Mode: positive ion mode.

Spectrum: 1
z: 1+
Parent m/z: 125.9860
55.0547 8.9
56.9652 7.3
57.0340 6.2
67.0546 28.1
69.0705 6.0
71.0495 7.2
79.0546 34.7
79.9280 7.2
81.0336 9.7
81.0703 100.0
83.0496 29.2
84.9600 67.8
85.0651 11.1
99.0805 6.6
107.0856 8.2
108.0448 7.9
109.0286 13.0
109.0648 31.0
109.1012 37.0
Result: No formula scored well. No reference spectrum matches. Elutes at 7.8 min.

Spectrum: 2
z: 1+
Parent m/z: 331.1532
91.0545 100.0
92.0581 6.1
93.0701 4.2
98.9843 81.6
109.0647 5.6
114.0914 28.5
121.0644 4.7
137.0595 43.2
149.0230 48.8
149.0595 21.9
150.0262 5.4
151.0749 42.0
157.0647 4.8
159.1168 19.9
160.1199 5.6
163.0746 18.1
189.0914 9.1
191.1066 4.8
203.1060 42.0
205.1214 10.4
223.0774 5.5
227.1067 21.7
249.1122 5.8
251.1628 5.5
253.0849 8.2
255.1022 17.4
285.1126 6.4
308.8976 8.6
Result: C19H23O5+; most likely C19H22O5 as [M+H]+. No structure assigned. This scan alone may not settle the call. Confidence 0.86. Elutes at 7.8 min.
Annotated peaks: 285.1126 C17H17O4+ loss of C2H6O | 255.1022 C16H15O3+ loss of C3H8O2 | 253.0849 C16H13O3+ loss of C3H10O2 | 249.1122 C14H17O4+ loss of C5H6O | 227.1067 C15H15O2+ | 205.1214 C13H17O2+ | 203.1060 C13H15O2+ | 191.1066 C12H15O2+ | 189.0914 C12H13O2+ | 163.0746 C10H11O2+ | 159.1168 C12H15+ | 157.0647 C11H9O+ | 151.0749 C9H11O2+ | 149.0595 C9H9O2+ | 149.0230 C8H5O3+ | 137.0595 C8H9O2+ | 121.0644 C8H9O+ | 109.0647 C7H9O+ | 93.0701 C7H9+ | 91.0545 C7H7+

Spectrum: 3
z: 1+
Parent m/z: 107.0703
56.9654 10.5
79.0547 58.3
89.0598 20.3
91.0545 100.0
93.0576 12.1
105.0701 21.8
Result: The ion is C4H11O3+. Much of the strong signal is not assigned to this ion. Elutes at 7.8 min.

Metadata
Listed for the study as a whole: Bacteria, Fungi
Acquired on: Q Exactive Plus
Preparation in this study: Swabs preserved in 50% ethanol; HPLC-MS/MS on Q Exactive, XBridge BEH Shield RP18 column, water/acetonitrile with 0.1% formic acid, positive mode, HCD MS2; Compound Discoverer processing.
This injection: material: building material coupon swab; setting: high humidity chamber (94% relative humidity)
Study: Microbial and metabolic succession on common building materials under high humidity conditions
Tags: metabolomics, built environment
